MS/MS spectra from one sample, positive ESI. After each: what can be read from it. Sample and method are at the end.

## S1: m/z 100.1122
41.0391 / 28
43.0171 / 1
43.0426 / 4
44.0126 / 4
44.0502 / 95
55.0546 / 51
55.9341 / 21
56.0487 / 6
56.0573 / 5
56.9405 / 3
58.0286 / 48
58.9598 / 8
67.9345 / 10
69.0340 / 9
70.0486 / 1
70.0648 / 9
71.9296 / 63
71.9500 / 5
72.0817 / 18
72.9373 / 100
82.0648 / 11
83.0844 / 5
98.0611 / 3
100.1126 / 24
Likely formula C6H13N ([M+H]+, ion C6H14N+).

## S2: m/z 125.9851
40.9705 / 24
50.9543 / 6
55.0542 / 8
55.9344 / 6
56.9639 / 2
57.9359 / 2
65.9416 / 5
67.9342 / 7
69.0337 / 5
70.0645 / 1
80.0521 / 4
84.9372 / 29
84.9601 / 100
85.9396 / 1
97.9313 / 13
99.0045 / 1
Likely inorganic or metal-containing ion. (p = 0.80).

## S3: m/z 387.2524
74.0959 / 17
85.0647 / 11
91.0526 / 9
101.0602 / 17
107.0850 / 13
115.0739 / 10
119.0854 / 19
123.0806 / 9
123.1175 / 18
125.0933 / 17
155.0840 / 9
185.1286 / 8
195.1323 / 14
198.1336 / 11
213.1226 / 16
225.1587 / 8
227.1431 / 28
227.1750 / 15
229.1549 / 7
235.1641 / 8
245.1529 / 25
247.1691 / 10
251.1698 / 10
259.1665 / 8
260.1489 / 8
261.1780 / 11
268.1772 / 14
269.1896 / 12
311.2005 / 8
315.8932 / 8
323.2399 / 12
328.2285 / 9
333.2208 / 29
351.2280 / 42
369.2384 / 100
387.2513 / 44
Likely formula C24H34O4 ([M+H]+, ion C24H35O4+).

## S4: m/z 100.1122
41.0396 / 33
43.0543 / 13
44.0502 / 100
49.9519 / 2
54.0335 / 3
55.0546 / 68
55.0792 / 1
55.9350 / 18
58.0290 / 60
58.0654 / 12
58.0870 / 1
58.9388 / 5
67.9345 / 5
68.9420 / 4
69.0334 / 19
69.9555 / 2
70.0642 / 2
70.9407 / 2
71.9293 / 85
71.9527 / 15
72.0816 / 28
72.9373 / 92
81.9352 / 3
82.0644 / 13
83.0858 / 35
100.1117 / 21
Likely formula C6H13N ([M+H]+, ion C6H14N+).

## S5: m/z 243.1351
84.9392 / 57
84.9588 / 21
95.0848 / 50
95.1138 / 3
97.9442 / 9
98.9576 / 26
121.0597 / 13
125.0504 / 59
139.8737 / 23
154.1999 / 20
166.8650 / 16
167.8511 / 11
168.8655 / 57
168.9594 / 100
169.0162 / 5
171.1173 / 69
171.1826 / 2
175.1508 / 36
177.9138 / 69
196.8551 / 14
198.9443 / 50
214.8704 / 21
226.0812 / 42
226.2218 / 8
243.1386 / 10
Small ions: 171.1173 C13H15+, 95.0848 C7H11+.

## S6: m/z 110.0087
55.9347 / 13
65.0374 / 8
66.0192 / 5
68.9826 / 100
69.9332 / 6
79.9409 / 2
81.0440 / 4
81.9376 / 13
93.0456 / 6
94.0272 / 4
Likely inorganic or metal-containing ion. (p = 0.80).

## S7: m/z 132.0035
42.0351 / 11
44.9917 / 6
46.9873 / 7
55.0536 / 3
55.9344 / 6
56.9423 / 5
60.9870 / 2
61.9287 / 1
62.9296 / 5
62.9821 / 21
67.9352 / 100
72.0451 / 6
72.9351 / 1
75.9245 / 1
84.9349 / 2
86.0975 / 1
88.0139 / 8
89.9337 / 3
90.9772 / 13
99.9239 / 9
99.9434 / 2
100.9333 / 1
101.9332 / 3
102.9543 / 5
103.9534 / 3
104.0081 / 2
Likely inorganic or metal-containing ion. (p = 0.80).

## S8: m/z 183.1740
41.0394 / 7 = C3H5+
43.0188 / 25 = C2H3O+
43.0546 / 61 = C3H7+
51.9406 / 26
53.0387 / 6 = C4H5+
55.0537 / 59 = C4H7+
57.0704 / 100 = C4H9+
67.0554 / 92
67.0866 / 3
68.9332 / 14
71.0490 / 70 = C4H7O+
71.0861 / 62 = C5H11+
71.9207 / 4
79.0539 / 24 = C6H7+
81.0704 / 21 = C6H9+
82.9569 / 19
83.0858 / 7 = C6H11+
85.9441 / 16
93.9695 / 4
95.0849 / 18 = C7H11+ (C5H12O lost)
96.9368 / 30
97.9441 / 39
105.0306 / 11
106.9523 / 13
107.0844 / 17
109.9808 / 7
113.9408 / 6
123.1149 / 14
132.9049 / 18
133.9097 / 25
134.9991 / 18
137.9636 / 12
138.9127 / 15
140.9527 / 3
141.9309 / 4
183.1742 / 14 = C12H23O+ precursor
[M+H-H2O]+ of C12H24O2; a weak lead is Dodecanoic acid, CCCCCCCCCCCC(=O)O or something close to it. (p = 0.69).
Structure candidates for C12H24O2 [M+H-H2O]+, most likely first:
- Dodecanoic acid, CCCCCCCCCCCC(=O)O 69%
- Octyl butyrate, CCCCCCCCOC(=O)CCC 6%
- Octyl isobutyrate, CCCCCCCCOC(=O)C(C)C 4%
- other 21%

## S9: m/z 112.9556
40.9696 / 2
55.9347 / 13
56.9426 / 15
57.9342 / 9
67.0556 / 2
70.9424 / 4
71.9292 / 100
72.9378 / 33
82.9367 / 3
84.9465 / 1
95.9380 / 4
Likely inorganic or metal-containing ion. (p = 0.80).

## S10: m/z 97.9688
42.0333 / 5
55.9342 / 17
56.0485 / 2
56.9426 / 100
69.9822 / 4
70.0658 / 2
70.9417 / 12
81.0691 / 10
Likely inorganic or metal-containing ion. (p = 0.80).

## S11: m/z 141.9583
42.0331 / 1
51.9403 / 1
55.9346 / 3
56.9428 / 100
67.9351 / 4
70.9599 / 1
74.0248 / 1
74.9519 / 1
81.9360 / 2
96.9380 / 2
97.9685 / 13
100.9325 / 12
Likely inorganic or metal-containing ion. (p = 0.80).

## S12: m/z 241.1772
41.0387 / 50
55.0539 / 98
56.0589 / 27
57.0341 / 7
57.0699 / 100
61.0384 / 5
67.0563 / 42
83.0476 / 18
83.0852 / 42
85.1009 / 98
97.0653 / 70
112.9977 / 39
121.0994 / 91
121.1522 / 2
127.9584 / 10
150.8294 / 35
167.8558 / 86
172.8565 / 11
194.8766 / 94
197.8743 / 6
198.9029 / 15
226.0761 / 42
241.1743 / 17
Small ions: 85.1009 C6H13+, 57.0699 C4H9+, 41.0387 C3H5+.

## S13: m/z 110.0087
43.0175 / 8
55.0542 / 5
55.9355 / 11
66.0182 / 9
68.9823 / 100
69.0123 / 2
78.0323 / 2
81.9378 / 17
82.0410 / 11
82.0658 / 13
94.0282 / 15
Likely inorganic or metal-containing ion. (p = 0.80).

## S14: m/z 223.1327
41.0386 / 19 = C3H5+
55.0180 / 17 = C3H3O+
55.9340 / 4
57.0691 / 8 = C4H9+
59.0103 / 4
79.0533 / 16 = C6H7+
88.9524 / 16
93.0330 / 17 = C6H5O+
93.0683 / 7
96.9359 / 16
97.0648 / 24 = C6H9O+
99.0811 / 27 = C6H11O+
107.0854 / 21 = C8H11+
109.1037 / 8
117.0676 / 9
118.9171 / 8
119.0480 / 3 = C8H7O+
120.0553 / 7
121.0256 / 8
121.0624 / 14
121.0989 / 7
123.1155 / 4 = C9H15+
125.0575 / 13
135.0439 / 39 = C8H7O2+ (C5H12O lost)
146.0623 / 3
148.9236 / 10
149.0587 / 13 = C9H9O2+ (C4H10O lost)
151.9174 / 6
153.0543 / 26 = C8H9O3+ (C5H10 lost)
160.8568 / 8
162.9042 / 16
167.0691 / 39 = C9H11O3+ (C4H8 lost)
177.1220 / 6
192.9180 / 16
205.1190 / 16
223.1335 / 100 = C13H19O3+ precursor
Likely formula C13H18O3 ([M+H]+, ion C13H19O3+). (p = 0.72).

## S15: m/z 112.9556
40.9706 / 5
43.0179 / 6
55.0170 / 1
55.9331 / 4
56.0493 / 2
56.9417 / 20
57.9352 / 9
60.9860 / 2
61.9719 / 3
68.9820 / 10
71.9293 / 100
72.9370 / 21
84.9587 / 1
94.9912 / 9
Likely inorganic or metal-containing ion. (p = 0.80).

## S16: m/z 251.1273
42.0354 / 6
43.0180 / 5 = C2H3O+
43.0549 / 4
55.0545 / 3
57.0697 / 10 = C4H9+
81.0693 / 2
93.0685 / 9
95.0860 / 5 = C7H11+
98.9844 / 32
105.0714 / 3
106.0372 / 2
107.0484 / 4
108.0502 / 1
109.0266 / 2
111.0439 / 5 = C6H7O2+
113.8705 / 3
116.8764 / 1
121.0287 / 3
133.0980 / 3
135.0450 / 15
139.0382 / 13 = C7H7O3+
140.0385 / 2
147.1129 / 4
153.0530 / 37
159.8736 / 1
160.8618 / 2
173.0946 / 2
175.0776 / 5
175.9824 / 2
191.1053 / 2
205.1179 / 3
209.1169 / 100 = C12H17O3+ (C2H2O lost)
209.9068 / 3
210.1192 / 1
214.9273 / 1
233.1225 / 5
Best ion formula, uncertain: C14H19O4+. This spectrum alone may not be enough to confirm it. (p = 0.72).

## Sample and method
Organism or sample type: Homo sapiens
MS platform: 6545 Q-TOF LC/MS
Dataset: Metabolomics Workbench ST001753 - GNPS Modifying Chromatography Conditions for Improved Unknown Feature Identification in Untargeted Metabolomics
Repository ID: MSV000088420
